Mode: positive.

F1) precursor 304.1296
67.075 (6), 90.977 (41), 101.090 (6), 101.877 (6), 129.066 (10, C5H9N2O2+), 130.050 (21, C5H8NO3+ from *C(CCC(N)=O)C(=O)O), 130.066 (100, C9H8N+ indolylmethyl (quinolinium)), 131.069 (6), 147.077 (17, C5H11N2O3+ from *NC(CCC(N)=O)C(=O)O), 158.060 (13, C10H8NO+ from *C(=O)Cc1c[nH]c2ccccc12), 196.979 (7), 212.159 (6), 217.277 (6), 290.740 (6)
Call: Likely indol-3-ylacetylglutamine, NC(=O)CCC(NC(=O)Cc1c[nH]c2ccccc12)C(=O)O (C15H17N3O4, [M+H]+). Estimated probability 0.71. Retention time: 2.4 min.
Possible structures for C15H17N3O4 [M+H]+ (probability): indol-3-ylacetylglutamine, NC(=O)CCC(NC(=O)Cc1c[nH]c2ccccc12)C(=O)O, p=0.71; not listed, p=0.29

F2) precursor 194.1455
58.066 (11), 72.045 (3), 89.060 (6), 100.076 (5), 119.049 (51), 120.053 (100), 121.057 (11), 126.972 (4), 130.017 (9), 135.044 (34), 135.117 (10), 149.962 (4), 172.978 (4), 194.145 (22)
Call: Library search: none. No formula scored well. Retention time: 4.0 min.

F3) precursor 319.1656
58.066 (6, C3H8N+), 60.081 (15, C3H10N+), 80.948 (5), 85.029 (100, C4H5O2+), 90.977 (4), 130.065 (87, C9H8N+), 131.069 (8), 144.102 (6, C7H14NO2+), 176.071 (37, C10H10NO2+), 196.195 (4), 232.170 (4), 256.829 (5), 260.092 (17, C14H14NO4+), 319.166 (81, C17H23N2O4+ precursor)
Call: [M+H]+ of C17H22N2O4; best candidate, uncertain: C[N+](C)(C)CC(CC(=O)[O-])OC(=O)Cc1c[nH]c2ccccc12. Class: Indoles and derivatives. Estimated probability 0.61. Retention time: 2.6 min.
Possible structures for C17H22N2O4 [M+H]+ (probability): C[N+](C)(C)CC(CC(=O)[O-])OC(=O)Cc1c[nH]c2ccccc12, p=0.61; not listed, p=0.39

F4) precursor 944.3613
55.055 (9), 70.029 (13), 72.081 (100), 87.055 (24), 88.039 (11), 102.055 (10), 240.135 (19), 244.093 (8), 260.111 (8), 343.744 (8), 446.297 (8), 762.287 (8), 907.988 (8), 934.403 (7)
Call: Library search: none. No formula scored well. By mass alone: 102.055 C4H8NO2+, 88.039 C3H6NO2+, 87.055 C3H7N2O+, 72.081 C4H10N+, 70.029 C3H4NO+, 55.055 C4H7+. Retention time: 1.3 min.

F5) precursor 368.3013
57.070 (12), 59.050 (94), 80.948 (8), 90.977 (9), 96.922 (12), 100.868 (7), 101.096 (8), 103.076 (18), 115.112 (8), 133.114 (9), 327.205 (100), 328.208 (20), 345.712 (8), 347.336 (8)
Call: Tentative composition C18H42NO6+. A better scan would help confirm this. Some main peaks are unassigned, so the spectrum may be mixed. Retention time: 4.4 min.

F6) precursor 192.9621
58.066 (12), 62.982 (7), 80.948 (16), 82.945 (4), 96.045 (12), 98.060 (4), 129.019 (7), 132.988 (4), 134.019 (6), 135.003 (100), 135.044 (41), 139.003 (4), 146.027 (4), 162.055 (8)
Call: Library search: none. No formula scored well. Retention time: 0.4 min.

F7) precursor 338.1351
88.039 (7, C3H6NO2+), 101.071 (12, C4H9N2O+), 108.994 (5), 120.081 (100, C8H10N+), 121.084 (8), 127.051 (73, C5H7N2O2+), 143.829 (4), 145.061 (17, C5H9N2O3+), 166.087 (90, C9H12NO2+), 167.090 (12), 173.056 (13, C6H9N2O4+), 186.024 (4), 279.143 (7), 332.973 (5)
Call: [M+H]+ of C15H19N3O6; a weak lead is Gly-Asp-Phe, NCC(=O)NC(CC(=O)O)C(=O)NC(Cc1ccccc1)C(=O)O or something close to it. Estimated probability 0.68. Retention time: 1.2 min.
Possible structures for C15H19N3O6 [M+H]+ (probability): Gly-Asp-Phe, NCC(=O)NC(CC(=O)O)C(=O)NC(Cc1ccccc1)C(=O)O, p=0.68; not listed, p=0.32

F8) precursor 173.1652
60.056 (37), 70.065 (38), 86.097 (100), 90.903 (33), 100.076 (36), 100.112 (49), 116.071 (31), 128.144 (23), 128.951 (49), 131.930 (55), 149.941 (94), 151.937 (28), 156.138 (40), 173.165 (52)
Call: Tentative composition C9H21N2O+. The call may need more than this one scan. Retention time: 0.5 min.

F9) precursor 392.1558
57.070 (7, C4H9+), 71.086 (15, C5H11+), 75.044 (7, C3H7O2+), 107.086 (7, C8H11+), 113.024 (2), 135.081 (4), 141.019 (11, C6H5O4+), 149.024 (100, C8H5O3+), 150.027 (17), 151.076 (2), 153.091 (78, C9H13O2+), 154.095 (7), 167.034 (11, C8H7O4+), 181.086 (16, C10H13O3+)
Call: Likely formula C16H22O10 ([M+NH4]+, ion C16H26NO10+). Class: Organooxygen compounds. A better scan would help confirm this. Estimated probability 0.93. Retention time: 2.6 min.

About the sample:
Species: Homo sapiens
Instrument: Q Exactive
Material: serum
Project: U19 T1000 Serum Untargeted Metabolomics
